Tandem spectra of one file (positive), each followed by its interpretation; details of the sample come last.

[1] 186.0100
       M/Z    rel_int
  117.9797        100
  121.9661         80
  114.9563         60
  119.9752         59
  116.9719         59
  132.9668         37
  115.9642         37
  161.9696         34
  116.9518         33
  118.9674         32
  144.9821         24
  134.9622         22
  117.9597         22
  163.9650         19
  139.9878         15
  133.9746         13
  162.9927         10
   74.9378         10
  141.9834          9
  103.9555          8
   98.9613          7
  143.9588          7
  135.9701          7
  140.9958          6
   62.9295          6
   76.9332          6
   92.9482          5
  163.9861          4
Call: Likely inorganic or metal-containing ion. (p = 0.80). Elutes at 7.7 min.

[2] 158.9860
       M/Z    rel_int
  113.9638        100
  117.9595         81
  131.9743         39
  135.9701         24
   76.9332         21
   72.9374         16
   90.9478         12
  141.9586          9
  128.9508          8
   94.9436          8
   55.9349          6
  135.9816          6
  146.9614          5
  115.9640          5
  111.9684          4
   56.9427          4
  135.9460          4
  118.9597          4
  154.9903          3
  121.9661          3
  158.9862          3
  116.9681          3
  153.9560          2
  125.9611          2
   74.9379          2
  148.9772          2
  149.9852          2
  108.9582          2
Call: Likely inorganic or metal-containing ion. (p = 0.80). Elutes at 7.7 min.

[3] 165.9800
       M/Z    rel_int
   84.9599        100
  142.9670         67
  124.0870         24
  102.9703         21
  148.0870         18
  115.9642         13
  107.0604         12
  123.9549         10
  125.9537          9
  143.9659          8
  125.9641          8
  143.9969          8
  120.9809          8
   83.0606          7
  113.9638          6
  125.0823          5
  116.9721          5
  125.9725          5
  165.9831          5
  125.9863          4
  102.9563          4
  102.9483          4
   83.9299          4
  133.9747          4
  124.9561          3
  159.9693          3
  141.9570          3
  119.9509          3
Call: Likely inorganic or metal-containing ion. (p = 0.80). Elutes at 7.7 min.

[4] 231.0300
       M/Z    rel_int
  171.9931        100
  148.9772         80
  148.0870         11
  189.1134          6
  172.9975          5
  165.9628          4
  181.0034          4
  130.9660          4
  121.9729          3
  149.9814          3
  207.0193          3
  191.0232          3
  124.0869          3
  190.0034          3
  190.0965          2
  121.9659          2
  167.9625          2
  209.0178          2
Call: Likely iron adduct ion: FeC6H13N3O3+. (p = 0.72). Elutes at 7.7 min.

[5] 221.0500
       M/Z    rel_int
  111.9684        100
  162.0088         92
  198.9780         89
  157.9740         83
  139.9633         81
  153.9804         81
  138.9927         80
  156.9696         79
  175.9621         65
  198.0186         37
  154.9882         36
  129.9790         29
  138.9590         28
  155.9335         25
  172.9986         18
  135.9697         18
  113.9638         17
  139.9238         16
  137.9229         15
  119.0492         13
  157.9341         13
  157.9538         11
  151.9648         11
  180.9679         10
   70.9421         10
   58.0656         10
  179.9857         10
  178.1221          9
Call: Likely inorganic or metal-containing ion. (p = 0.80). Elutes at 7.7 min.

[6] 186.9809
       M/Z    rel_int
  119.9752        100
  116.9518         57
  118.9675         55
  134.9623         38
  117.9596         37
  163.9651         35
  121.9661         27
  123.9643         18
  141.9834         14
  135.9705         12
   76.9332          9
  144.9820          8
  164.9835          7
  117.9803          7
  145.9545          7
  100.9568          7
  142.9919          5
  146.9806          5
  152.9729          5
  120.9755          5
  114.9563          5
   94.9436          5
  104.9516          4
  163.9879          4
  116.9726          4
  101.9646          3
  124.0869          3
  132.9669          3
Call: Likely inorganic or metal-containing ion. (p = 0.80). Elutes at 7.7 min.

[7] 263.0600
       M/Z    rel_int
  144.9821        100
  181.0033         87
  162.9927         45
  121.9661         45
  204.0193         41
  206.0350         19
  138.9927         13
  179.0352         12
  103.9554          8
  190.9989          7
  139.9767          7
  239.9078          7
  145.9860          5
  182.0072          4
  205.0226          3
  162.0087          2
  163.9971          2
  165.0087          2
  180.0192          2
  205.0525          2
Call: Likely iron adduct ion: FeC12H17NO2+. (p = 0.78). Elutes at 7.7 min.

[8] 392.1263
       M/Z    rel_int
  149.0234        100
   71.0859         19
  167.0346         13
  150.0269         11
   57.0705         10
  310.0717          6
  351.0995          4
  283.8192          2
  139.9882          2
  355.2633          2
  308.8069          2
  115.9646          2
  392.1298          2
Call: Small ions: 71.0859 C5H11+, 57.0705 C4H9+. No formula scored well. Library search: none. Elutes at 7.7 min.

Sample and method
Organism or sample type: Rattus norvegicus
MS platform: Q Exactive
Study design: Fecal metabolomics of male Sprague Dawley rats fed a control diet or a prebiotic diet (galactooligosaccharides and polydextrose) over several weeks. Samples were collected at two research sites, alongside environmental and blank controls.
Material: feces
Dataset: ONR RatStudy
Tags: Sleep Deprivation
